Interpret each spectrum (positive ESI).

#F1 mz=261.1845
mass=261.185; i=100; label=C17H25O2+ (precursor)
mass=205.122; i=11; label=C13H17O2+
mass=163.112; i=3; label=C11H15O+
mass=116.053; i=3
mass=219.175; i=2; label=C15H23O+
mass=168.138; i=1
Best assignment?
C17H25O2+; most likely C17H24O2 as [M+H]+. No structure assigned. Estimated probability 0.78. RT = 9 s.
Chance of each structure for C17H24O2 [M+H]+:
3,6a-diethyl-2,3,5,6,8,9-hexahydro-1H-benzo[f]chromen-7-one, CCC1CCC2=C(CCC3(CC)C(=O)CCC=C23)O1 0.26
something else 0.74

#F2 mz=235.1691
mass=235.169; i=100; label=C15H23O2+ (precursor)
mass=179.107; i=19; label=C11H15O2+
mass=133.101; i=3; label=C10H13+
mass=82.982; i=3
What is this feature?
C15H23O2+; most likely C15H22O2 as [M+H]+. No structure assigned. Estimated probability 0.88. RT = 10 s

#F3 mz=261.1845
mass=261.185; i=100; label=C17H25O2+ (precursor)
mass=205.122; i=13; label=C13H17O2+
mass=219.175; i=3; label=C15H23O+
mass=169.101; i=3
mass=163.111; i=3; label=C11H15O+
mass=149.024; i=2
mass=116.053; i=2
mass=145.101; i=2; label=C11H13+
mass=143.170; i=2
mass=104.992; i=2
mass=177.126; i=1; label=C12H17O+
Best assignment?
C17H25O2+; most likely C17H24O2 as [M+H]+. No structure assigned. Estimated probability 0.78. RT = 14 s.
Chance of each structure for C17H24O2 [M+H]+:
CC(=O)Oc1c2cc(C(C)(C)C)cc1CCCCC2 0.34
3,6a-diethyl-2,3,5,6,8,9-hexahydro-1H-benzo[f]chromen-7-one, CCC1CCC2=C(CCC3(CC)C(=O)CCC=C23)O1 0.06
CC(C)c1cc(C(C)(C)C)cc2c1OC(=O)CC2C 0.05
something else 0.55

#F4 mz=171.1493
mass=171.149; i=100; label=C9H19N2O+ (precursor)
mass=89.071; i=89; label=C3H9N2O+
mass=83.086; i=14; label=C6H11+
mass=90.074; i=2
Identity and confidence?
C9H19N2O+; most likely C9H18N2O as [M+H]+. No structure assigned. Estimated probability 0.88. RT = 19 s.
Chance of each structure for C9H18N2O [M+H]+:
3-Cyclohexyl-1,1-dimethylurea, CN(C)C(=O)NC1CCCCC1 0.25
1-Cyclohexyl-3-ethylurea, CCNC(=O)NC1CCCCC1 0.05
something else 0.70

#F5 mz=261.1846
mass=261.185; i=100; label=C17H25O2+ (precursor)
mass=205.122; i=11; label=C13H17O2+
mass=116.052; i=3
mass=163.112; i=2; label=C11H15O+
mass=149.024; i=2
mass=219.174; i=2; label=C15H23O+
mass=159.118; i=2; label=C12H15+
mass=239.003; i=2
mass=88.022; i=1
mass=203.170; i=1
mass=101.034; i=1
Identity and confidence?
C17H25O2+; most likely C17H24O2 as [M+H]+. No structure assigned. This scan alone may not settle the call. Estimated probability 0.73. RT = 19 s

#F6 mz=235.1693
mass=235.169; i=100; label=C15H23O2+ (precursor)
mass=179.107; i=20; label=C11H15O2+
mass=152.142; i=3
mass=119.970; i=3
What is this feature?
C15H23O2+; most likely C15H22O2 as [M+H]+. No structure assigned. Estimated probability 0.87. RT = 21 s

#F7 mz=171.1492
mass=171.149; i=100; label=C9H19N2O+ (precursor)
mass=89.071; i=84; label=C3H9N2O+
mass=83.086; i=13; label=C6H11+
Which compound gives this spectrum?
C9H19N2O+; most likely C9H18N2O as [M+H]+. No structure assigned. Estimated probability 0.87. RT = 24 s.
Chance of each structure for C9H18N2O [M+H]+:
3-Cyclohexyl-1,1-dimethylurea, CN(C)C(=O)NC1CCCCC1 0.24
1-Cyclohexyl-3-ethylurea, CCNC(=O)NC1CCCCC1 0.05
something else 0.71

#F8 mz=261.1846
mass=261.185; i=100; label=C17H25O2+ (precursor)
mass=205.122; i=12; label=C13H17O2+
mass=163.112; i=5; label=C11H15O+
mass=219.175; i=3; label=C15H23O+
mass=206.126; i=2
mass=116.053; i=2
What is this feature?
C17H25O2+; most likely C17H24O2 as [M+H]+. No structure assigned. Estimated probability 0.90. RT = 25 s

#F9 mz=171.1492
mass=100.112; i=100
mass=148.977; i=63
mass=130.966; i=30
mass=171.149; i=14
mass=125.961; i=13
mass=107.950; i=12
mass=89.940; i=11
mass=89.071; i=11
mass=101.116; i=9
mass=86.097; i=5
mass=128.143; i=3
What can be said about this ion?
C9H19N2O+; most likely C9H18N2O as [M+H]+. No structure assigned. Much of the strong signal is not assigned to this ion. RT = 29 s

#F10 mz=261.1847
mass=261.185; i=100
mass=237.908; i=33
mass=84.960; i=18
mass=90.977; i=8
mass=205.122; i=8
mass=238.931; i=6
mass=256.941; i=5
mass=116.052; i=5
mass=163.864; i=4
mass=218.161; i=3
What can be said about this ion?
Reads as inorganic or metal-containing ion. Estimated probability 0.80. RT = 30 s

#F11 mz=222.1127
mass=222.113; i=100; label=C12H16NO3+ (precursor)
mass=119.049; i=44; label=C8H7O+
mass=178.123; i=40; label=C11H16NO+
mass=163.039; i=26; label=C9H7O3+
mass=176.981; i=17
mass=199.997; i=15
mass=135.044; i=14; label=C8H7O2+
mass=149.023; i=14; label=C8H5O3+
mass=91.054; i=13; label=C7H7+
mass=179.126; i=8
mass=163.075; i=6; label=C10H11O2+
mass=120.052; i=6
mass=177.055; i=2; label=C10H9O3+
mass=118.041; i=2
mass=107.049; i=2
mass=163.112; i=1
mass=90.977; i=1
mass=194.992; i=1
mass=149.097; i=1
mass=164.043; i=1
mass=200.895; i=1
mass=120.024; i=1
mass=153.980; i=1
mass=136.047; i=1
mass=84.959; i=1
What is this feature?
Ion formula probably C12H16NO3+. Estimated probability 0.69. RT = 31 s

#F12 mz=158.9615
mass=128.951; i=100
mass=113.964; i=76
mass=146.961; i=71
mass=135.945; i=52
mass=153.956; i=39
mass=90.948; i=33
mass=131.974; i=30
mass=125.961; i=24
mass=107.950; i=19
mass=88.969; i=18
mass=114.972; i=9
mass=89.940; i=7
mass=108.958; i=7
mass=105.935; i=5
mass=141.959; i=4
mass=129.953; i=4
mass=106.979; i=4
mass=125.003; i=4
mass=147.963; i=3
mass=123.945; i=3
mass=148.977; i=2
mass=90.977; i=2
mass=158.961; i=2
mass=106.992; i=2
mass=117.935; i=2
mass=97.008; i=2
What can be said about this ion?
Reads as inorganic or metal-containing ion. Estimated probability 0.80. RT = 31 s

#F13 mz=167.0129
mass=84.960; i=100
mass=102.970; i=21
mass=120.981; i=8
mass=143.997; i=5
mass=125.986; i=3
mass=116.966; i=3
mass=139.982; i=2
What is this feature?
Reads as inorganic or metal-containing ion. Estimated probability 0.80. RT = 32 s

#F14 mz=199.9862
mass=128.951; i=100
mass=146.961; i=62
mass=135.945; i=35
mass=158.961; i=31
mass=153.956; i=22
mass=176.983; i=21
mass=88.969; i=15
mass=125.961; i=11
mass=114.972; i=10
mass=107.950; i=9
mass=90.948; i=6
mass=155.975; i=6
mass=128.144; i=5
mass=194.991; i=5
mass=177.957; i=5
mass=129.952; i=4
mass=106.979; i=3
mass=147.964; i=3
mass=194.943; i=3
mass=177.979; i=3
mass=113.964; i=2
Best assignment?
Reads as inorganic or metal-containing ion. Estimated probability 0.80. RT = 32 s

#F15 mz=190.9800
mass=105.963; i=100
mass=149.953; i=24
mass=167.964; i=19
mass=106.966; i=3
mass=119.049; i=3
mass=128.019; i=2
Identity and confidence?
Reads as inorganic or metal-containing ion. Estimated probability 0.80. RT = 35 s

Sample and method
Acquired on: Q Exactive
Run type: blank
Method: positive mode
Project: Marine DOM Hawaii K-Bay Survey
